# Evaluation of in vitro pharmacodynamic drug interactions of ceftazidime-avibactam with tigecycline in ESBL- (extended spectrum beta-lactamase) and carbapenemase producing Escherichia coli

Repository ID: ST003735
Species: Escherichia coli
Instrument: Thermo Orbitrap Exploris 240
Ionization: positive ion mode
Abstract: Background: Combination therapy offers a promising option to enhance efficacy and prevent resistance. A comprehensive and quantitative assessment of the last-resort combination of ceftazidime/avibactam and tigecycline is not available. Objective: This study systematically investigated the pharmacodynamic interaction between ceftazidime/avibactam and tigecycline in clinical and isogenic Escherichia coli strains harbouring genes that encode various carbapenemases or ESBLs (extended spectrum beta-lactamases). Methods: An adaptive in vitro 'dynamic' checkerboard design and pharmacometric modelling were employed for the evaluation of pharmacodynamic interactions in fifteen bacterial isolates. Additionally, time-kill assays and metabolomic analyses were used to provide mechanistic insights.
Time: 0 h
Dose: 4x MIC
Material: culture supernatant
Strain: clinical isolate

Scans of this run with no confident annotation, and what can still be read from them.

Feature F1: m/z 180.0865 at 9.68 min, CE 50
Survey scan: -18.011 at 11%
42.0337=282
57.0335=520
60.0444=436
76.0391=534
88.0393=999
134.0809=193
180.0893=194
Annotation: [M+H]+ of C6H13NO5, probably Tricine, O=C(O)CNC(CO)(CO)CO. Confidence 0.75.
Possible structures for C6H13NO5 [M+H]+ (probability): Tricine, O=C(O)CNC(CO)(CO)CO 0.75; 2-amino-3-(2,3-dihydroxypropoxy)propanoic acid, NC(COCC(O)CO)C(=O)O 0.05; something else 0.20
Fragment ions: 134.0809 = C5H12NO3+ (loss of CH2O2); 88.0393 = C3H6NO2+ (loss of C3H8O3); 76.0391 = C2H6NO2+ (loss of C4H8O3); 60.0444 = C2H6NO+ (loss of C4H8O4); 57.0335 = C3H5O+ (loss of C3H9NO4); 42.0337 = C2H4N+ (loss of C4H10O5)

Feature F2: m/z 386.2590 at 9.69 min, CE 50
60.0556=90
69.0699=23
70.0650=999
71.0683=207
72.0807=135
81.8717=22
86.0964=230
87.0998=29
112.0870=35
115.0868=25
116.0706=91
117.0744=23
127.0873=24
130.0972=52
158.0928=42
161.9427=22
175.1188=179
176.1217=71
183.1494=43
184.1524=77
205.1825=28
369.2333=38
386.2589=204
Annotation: Likely formula C17H32N6O4 ([M+H]+, ion C17H33N6O4+). Class: Polypeptides. The selected precursor is its M+1 isotope peak. Confidence 0.91.

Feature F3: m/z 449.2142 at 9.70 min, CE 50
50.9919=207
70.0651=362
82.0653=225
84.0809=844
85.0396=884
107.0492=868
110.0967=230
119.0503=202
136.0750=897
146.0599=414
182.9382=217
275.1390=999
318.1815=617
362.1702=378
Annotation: Best ion formula, uncertain: C20H29N6O6+. This scan alone may not settle the call. Confidence 0.81.
Fragment ions: 362.1702 = C18H24N3O5+ (loss of C2H5N3O); 318.1815 = C17H24N3O3+ (loss of C3H5N3O3); 275.1390 = C15H19N2O3+ (loss of C5H10N4O3); 146.0599 = C9H8NO+; 136.0750 = C8H10NO+; 110.0967 = C7H12N+; 107.0492 = C7H7O+; 85.0396 = C3H5N2O+; 84.0809 = C5H10N+; 82.0653 = C5H8N+; 70.0651 = C4H8N+

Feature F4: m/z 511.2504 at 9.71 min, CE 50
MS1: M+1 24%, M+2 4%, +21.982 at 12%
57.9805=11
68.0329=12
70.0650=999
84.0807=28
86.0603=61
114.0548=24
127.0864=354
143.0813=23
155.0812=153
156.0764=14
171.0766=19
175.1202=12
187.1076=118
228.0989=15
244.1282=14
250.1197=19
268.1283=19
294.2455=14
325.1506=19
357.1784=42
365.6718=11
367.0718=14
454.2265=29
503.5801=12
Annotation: [M+H]+ of C22H34N6O8; a weak lead is CC(NC(=O)C1CCCN1C(=O)CNC(=O)C1CC(O)CN1C(=O)C1CCCN1C(=O)CN)C(=O)O or something close to it. Class: Polypeptides. Confidence 0.54.
Possible structures for C22H34N6O8 [M+H]+ (probability): CC(NC(=O)C1CCCN1C(=O)CNC(=O)C1CC(O)CN1C(=O)C1CCCN1C(=O)CN)C(=O)O 0.54; something else 0.46
Fragment ions: 187.1076 = C8H15N2O3+; 155.0812 = C7H11N2O2+; 127.0864 = C6H11N2O+; 86.0603 = C4H8NO+; 70.0650 = C4H8N+

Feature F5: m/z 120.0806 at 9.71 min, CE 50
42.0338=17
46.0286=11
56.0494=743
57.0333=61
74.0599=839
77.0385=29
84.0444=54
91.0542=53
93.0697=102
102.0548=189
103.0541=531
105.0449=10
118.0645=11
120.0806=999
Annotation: The ion is C8H10N+. Confidence 1.00. The spectrum may be mixed.
Fragment ions: 120.0806 = C8H10N+ (precursor); 103.0541 = C8H7+ (loss of NH3); 93.0697 = C7H9+ (loss of HCN); 91.0542 = C7H7+ (loss of CH3N); 56.0494 = C3H6N+ (loss of C5H4)

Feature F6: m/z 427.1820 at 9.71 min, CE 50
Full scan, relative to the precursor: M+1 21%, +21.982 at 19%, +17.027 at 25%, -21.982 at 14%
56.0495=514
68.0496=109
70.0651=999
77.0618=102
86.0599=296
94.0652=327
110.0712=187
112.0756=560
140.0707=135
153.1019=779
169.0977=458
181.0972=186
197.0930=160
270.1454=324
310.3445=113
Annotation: Tentative formulas, best first: C18H27N4O8+ (79% of fragment height). If right, neutral C18H26N4O8, [M+H]+. Under C18H27N4O8+: peaks explained: 270.1454 C12H20N3O4+, 181.0972 C9H13N2O2+, 169.0977 C8H13N2O2+, 153.1019 C8H13N2O+, 140.0707 C7H10NO2+, 112.0756 C6H10NO+, 110.0712 C5H8N3+, 94.0652 C6H8N+, 86.0599 C4H8NO+, 70.0651 C4H8N+, 68.0496 C4H6N+, 56.0495 C3H6N+.

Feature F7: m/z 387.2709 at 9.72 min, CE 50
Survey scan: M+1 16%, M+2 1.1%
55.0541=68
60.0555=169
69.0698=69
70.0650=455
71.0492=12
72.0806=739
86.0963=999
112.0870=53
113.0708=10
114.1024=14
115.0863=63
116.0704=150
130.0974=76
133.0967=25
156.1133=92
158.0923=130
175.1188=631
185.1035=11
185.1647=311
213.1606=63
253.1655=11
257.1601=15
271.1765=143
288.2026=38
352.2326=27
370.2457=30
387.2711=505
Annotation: [M+H]+ of C17H34N6O4; a weak lead is VIR, CCC(C)C(NC(=O)C(N)C(C)C)C(=O)NC(CCCN=C(N)N)C(=O)O or something close to it. Confidence 0.52.
Possible structures for C17H34N6O4 [M+H]+ (probability): VIR, CCC(C)C(NC(=O)C(N)C(C)C)C(=O)NC(CCCN=C(N)N)C(=O)O 0.18; valylleucylarginine, CC(C)CC(NC(=O)C(N)C(C)C)C(=O)NC(CCCN=C(N)N)C(=O)O 0.10; something else 0.72
Fragment ions: 387.2711 = C17H35N6O4+ (precursor); 271.1765 = C12H23N4O3+ (loss of C5H12N2O); 185.1647 = C10H21N2O+; 175.1188 = C6H15N4O2+; 158.0923 = C6H12N3O2+; 156.1133 = C7H14N3O+; 130.0974 = C5H12N3O+; 116.0704 = C5H10NO2+; 115.0863 = C5H11N2O+; 112.0870 = C5H10N3+; 86.0963 = C5H12N+; 72.0806 = C4H10N+; 70.0650 = C4H8N+; 69.0698 = C5H9+; 55.0541 = C4H7+

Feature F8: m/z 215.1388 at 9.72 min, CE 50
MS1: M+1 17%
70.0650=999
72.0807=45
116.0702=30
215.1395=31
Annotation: [M+H]+ of C10H18N2O3; a weak lead is H-Pro-Val-OH, CC(C)C(NC(=O)C1CCCN1)C(=O)O or something close to it. Confidence 0.55.
Possible structures for C10H18N2O3 [M+H]+ (probability): H-Pro-Val-OH, CC(C)C(NC(=O)C1CCCN1)C(=O)O 0.39; something else 0.61
Fragment ions: 215.1395 = C10H19N2O3+ (precursor); 72.0807 = C4H10N+ (loss of C6H9NO3); 70.0650 = C4H8N+ (loss of C6H11NO3)

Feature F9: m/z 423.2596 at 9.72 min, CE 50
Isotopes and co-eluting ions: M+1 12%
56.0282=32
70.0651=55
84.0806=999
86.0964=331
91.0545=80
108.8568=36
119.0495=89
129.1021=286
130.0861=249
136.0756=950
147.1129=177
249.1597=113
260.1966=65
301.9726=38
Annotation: [M+H]+ of C21H34N4O5; a weak lead is tyrosylisoleucyllysine, CCC(C)C(NC(=O)C(N)Cc1ccc(O)cc1)C(=O)NC(CCCCN)C(=O)O or something close to it. Class: Polypeptides. Confidence 0.53.
Possible structures for C21H34N4O5 [M+H]+ (probability): tyrosylleucyllysine, CC(C)CC(NC(=O)C(N)Cc1ccc(O)cc1)C(=O)NC(CCCCN)C(=O)O 0.18; tyrosylisoleucyllysine, CCC(C)C(NC(=O)C(N)Cc1ccc(O)cc1)C(=O)NC(CCCCN)C(=O)O 0.04; something else 0.78
Fragment ions: 260.1966 = C12H26N3O3+ (loss of C9H9NO2); 249.1597 = C14H21N2O2+ (loss of C7H14N2O3); 147.1129 = C6H15N2O2+; 136.0756 = C8H10NO+; 130.0861 = C6H12NO2+; 129.1021 = C6H13N2O+; 119.0495 = C8H7O+; 91.0545 = C7H7+; 86.0964 = C5H12N+; 84.0806 = C5H10N+; 70.0651 = C4H8N+

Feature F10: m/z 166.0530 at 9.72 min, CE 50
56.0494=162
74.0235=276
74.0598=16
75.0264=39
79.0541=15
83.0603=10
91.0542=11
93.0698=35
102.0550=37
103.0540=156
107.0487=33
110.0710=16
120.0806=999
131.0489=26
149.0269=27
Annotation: Best ion formula, uncertain: C5H12NO3S+. This scan alone may not settle the call. Much of the strong signal is not assigned to this ion. The spectrum may be mixed.

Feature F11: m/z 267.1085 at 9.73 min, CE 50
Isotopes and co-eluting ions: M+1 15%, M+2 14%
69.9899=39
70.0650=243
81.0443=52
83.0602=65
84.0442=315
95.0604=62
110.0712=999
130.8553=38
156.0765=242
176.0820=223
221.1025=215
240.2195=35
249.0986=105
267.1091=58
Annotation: [M+H]+ of C11H14N4O4; a weak lead is O=C1CCC(C(=O)NC(Cc2cnc[nH]2)C(=O)O)N1 or something close to it. Class: Carboxylic acids and derivatives. Confidence 0.52.
Possible structures for C11H14N4O4 [M+H]+ (probability): O=C1CCC(C(=O)NC(Cc2cnc[nH]2)C(=O)O)N1 0.37; something else 0.63
Fragment ions: 267.1091 = C11H15N4O4+ (precursor); 249.0986 = C11H13N4O3+ (loss of H2O); 221.1025 = C10H13N4O2+ (loss of CH2O2); 176.0820 = C9H10N3O+ (loss of C2H5NO3); 156.0765 = C6H10N3O2+ (loss of C5H5NO2); 110.0712 = C5H8N3+ (loss of C6H7NO4); 95.0604 = C5H7N2+ (loss of C6H8N2O4); 84.0442 = C4H6NO+ (loss of C7H9N3O3); 83.0602 = C4H7N2+ (loss of C7H8N2O4); 81.0443 = C4H5N2+ (loss of C7H10N2O4); 70.0650 = C4H8N+ (loss of C7H7N3O4)

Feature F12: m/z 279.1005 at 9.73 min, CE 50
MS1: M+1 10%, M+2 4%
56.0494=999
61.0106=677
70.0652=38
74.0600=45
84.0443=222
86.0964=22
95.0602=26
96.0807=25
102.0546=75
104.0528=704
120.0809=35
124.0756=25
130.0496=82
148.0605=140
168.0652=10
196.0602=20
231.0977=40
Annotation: [M+H]+ of C10H18N2O5S; a weak lead is Met-Glu, CSCCC(N)C(=O)NC(CCC(=O)O)C(=O)O or something close to it. Confidence 0.61.
Possible structures for C10H18N2O5S [M+H]+ (probability): Met-Glu, CSCCC(N)C(=O)NC(CCC(=O)O)C(=O)O 0.61; something else 0.39
Fragment ions: 148.0605 = C5H10NO4+ (loss of C5H9NOS); 130.0496 = C5H8NO3+ (loss of C5H11NO2S); 104.0528 = C4H10NS+ (loss of C6H9NO5); 102.0546 = C4H8NO2+ (loss of C6H11NO3S); 84.0443 = C4H6NO+ (loss of C6H13NO4S); 74.0600 = C3H8NO+; 61.0106 = C2H5S+; 56.0494 = C3H6N+

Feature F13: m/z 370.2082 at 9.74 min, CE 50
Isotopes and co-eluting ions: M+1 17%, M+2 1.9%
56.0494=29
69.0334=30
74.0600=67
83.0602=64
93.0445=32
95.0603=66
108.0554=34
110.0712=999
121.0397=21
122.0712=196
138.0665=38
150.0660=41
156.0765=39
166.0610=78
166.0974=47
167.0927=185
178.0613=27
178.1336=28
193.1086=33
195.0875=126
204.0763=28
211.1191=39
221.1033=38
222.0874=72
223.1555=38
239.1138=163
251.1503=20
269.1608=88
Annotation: [M+H]+ of C16H27N5O5; a weak lead is CCC(C)C(NC(=O)C(Cc1cnc[nH]1)NC(=O)C(N)C(C)O)C(=O)O or something close to it. Confidence 0.51.
Fragment ions: 269.1608 = C12H21N4O3+ (loss of C4H7NO2); 239.1138 = C10H15N4O3+ (loss of C6H13NO2); 222.0874 = C10H12N3O3+ (loss of C6H16N2O2); 195.0875 = C8H11N4O2+ (loss of C8H17NO3); 167.0927 = C7H11N4O+; 166.0974 = C8H12N3O+; 166.0610 = C7H8N3O2+; 150.0660 = C7H8N3O+; 122.0712 = C6H8N3+; 110.0712 = C5H8N3+; 95.0603 = C5H7N2+; 83.0602 = C4H7N2+; 74.0600 = C3H8NO+

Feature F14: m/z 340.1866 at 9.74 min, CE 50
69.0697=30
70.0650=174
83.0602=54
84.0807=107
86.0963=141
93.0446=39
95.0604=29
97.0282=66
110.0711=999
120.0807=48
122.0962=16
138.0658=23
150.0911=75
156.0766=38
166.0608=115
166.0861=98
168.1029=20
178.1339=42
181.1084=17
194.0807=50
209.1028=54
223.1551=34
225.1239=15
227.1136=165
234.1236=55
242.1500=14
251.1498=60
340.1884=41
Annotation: Best ion formula, uncertain: C16H26N3O5+. The call may need more than this one scan. Confidence 0.68. The spectrum may be mixed.
Possible structures for C16H25N3O5 [M+H]+ (probability): CCC(C)C(NC(=O)C1CCC(=O)N1)C(=O)N1CCCC1C(=O)O 0.37; CC(C)CC(NC(=O)C1CCC(=O)N1)C(=O)N1CCCC1C(=O)O 0.07; something else 0.56
Fragment ions: 340.1884 = C16H26N3O5+ (precursor); 234.1236 = C12H16N3O2+ (loss of C4H10O3); 194.0807 = C10H12NO3+ (loss of C6H14N2O2); 178.1339 = C10H16N3+ (loss of C6H10O5); 166.0861 = C9H12NO2+ (loss of C7H14N2O3); 166.0608 = C7H8N3O2+ (loss of C9H18O3); 150.0911 = C9H12NO+ (loss of C7H14N2O4); 120.0807 = C8H10N+; 110.0711 = C5H8N3+; 97.0282 = C5H5O2+; 86.0963 = C5H12N+; 84.0807 = C5H10N+; 83.0602 = C4H7N2+; 70.0650 = C4H8N+

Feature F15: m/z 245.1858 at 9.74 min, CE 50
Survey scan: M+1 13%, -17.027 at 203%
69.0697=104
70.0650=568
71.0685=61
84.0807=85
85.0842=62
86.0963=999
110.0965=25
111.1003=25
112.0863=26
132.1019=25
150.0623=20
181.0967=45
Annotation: [M+H]+ of C12H24N2O3; a weak lead is H-Leu-Ile-OH, CCC(C)C(NC(=O)C(N)CC(C)C)C(=O)O or something close to it. Confidence 0.57.
Fragment ions: 86.0963 = C5H12N+ (loss of C7H13NO3); 84.0807 = C5H10N+ (loss of C7H15NO3); 70.0650 = C4H8N+ (loss of C8H17NO3); 69.0697 = C5H9+ (loss of C7H16N2O3)

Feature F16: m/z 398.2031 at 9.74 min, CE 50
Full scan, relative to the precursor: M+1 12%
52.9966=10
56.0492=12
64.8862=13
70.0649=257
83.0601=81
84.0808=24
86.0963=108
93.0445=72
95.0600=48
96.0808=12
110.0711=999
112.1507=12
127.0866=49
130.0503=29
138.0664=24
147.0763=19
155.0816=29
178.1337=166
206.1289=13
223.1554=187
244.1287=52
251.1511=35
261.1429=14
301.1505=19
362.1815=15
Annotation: [M+H]+ of C17H27N5O6; a weak lead is CC(C)CC(NC(=O)C(N)Cc1cnc[nH]1)C(=O)NC(CCC(=O)O)C(=O)O or something close to it. Confidence 0.52.
Fragment ions: 244.1287 = C10H18N3O4+ (loss of C7H10N2O2); 223.1554 = C11H19N4O+ (loss of C6H9NO5); 178.1337 = C10H16N3+; 127.0866 = C6H11N2O+; 110.0711 = C5H8N3+; 95.0600 = C5H7N2+; 93.0445 = C5H5N2+; 86.0963 = C5H12N+; 83.0601 = C4H7N2+; 70.0649 = C4H8N+

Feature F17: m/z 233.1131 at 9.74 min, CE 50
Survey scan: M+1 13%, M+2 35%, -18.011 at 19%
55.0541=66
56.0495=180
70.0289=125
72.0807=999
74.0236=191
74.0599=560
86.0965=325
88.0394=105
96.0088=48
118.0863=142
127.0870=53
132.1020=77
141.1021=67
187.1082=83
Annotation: [M+H]+ of C9H16N2O5; a weak lead is Aspartyl-Valine, CC(C)C(NC(=O)C(N)CC(=O)O)C(=O)O or something close to it. Confidence 0.67.
Possible structures for C9H16N2O5 [M+H]+ (probability): CC(C)C(NC(=O)CC(N)C(=O)O)C(=O)O 0.13; Aspartyl-Valine, CC(C)C(NC(=O)C(N)CC(=O)O)C(=O)O 0.13; something else 0.74
Fragment ions: 187.1082 = C8H15N2O3+ (loss of CH2O2); 141.1021 = C7H13N2O+ (loss of C2H4O4); 132.1020 = C6H14NO2+ (loss of C3H3NO3); 127.0870 = C6H11N2O+ (loss of C3H6O4); 118.0863 = C5H12NO2+ (loss of C4H5NO3); 96.0088 = C4H2NO2+ (loss of C5H15NO3); 88.0394 = C3H6NO2+ (loss of C6H11NO3); 86.0965 = C5H12N+ (loss of C4H5NO5); 74.0599 = C3H8NO+ (loss of C6H9NO4); 74.0236 = C2H4NO2+ (loss of C7H13NO3); 72.0807 = C4H10N+ (loss of C5H7NO5); 70.0289 = C3H4NO+ (loss of C6H13NO4); 56.0495 = C3H6N+ (loss of C6H11NO5); 55.0541 = C4H7+ (loss of C5H10N2O5)

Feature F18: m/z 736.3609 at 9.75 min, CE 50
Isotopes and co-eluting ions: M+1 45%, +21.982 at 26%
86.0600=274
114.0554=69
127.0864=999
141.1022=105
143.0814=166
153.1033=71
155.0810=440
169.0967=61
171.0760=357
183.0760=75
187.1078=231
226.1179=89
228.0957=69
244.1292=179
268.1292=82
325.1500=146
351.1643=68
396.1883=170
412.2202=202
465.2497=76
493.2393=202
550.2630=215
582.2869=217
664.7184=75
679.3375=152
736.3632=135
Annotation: Likely formula C32H49N9O11 ([M+H]+, ion C32H50N9O11+). Confidence 0.79.
Possible structures for C32H49N9O11 [M+H]+ (probability): CC(NC(=O)C1CCCN1C(=O)CNC(=O)C(C)NC(=O)C1CCCN1C(=O)CNC(=O)C1CC(O)CN1C(=O)C1CCCN1C(=O)CN)C(=O)O (in silico) 0.16; something else 0.84
Fragment ions: 736.3632 = C32H50N9O11+ (precursor); 582.2869 = C25H40N7O9+ (loss of C7H10N2O2); 412.2202 = C19H26N9O2+; 351.1643 = C15H27O9+; 268.1292 = C12H18N3O4+; 244.1292 = C10H18N3O4+; 226.1179 = C10H16N3O3+; 187.1078 = C8H15N2O3+; 183.0760 = C8H11N2O3+; 171.0760 = C7H11N2O3+; 169.0967 = C8H13N2O2+; 155.0810 = C7H11N2O2+; 143.0814 = C6H11N2O2+; 141.1022 = C7H13N2O+; 127.0864 = C6H11N2O+; 114.0554 = C5H8NO2+; 86.0600 = C4H8NO+

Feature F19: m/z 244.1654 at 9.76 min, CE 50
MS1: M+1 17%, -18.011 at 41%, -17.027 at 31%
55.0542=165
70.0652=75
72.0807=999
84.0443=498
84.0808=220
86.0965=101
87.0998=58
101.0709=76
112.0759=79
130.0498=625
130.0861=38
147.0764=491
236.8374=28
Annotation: Best ion formula, uncertain: C11H22N3O3+. May be an in-source fragment. Confidence 0.80.
Fragment ions: 147.0764 = C5H11N2O3+ (loss of C6H11N); 130.0498 = C5H8NO3+ (loss of C6H14N2); 112.0759 = C6H10NO+ (loss of C5H12N2O2); 101.0709 = C4H9N2O+ (loss of C7H13NO2); 86.0965 = C5H12N+ (loss of C6H10N2O3); 84.0808 = C5H10N+ (loss of C6H12N2O3); 84.0443 = C4H6NO+ (loss of C7H16N2O2); 72.0807 = C4H10N+ (loss of C7H12N2O3); 70.0652 = C4H8N+ (loss of C7H14N2O3); 55.0542 = C4H7+ (loss of C7H15N3O3)
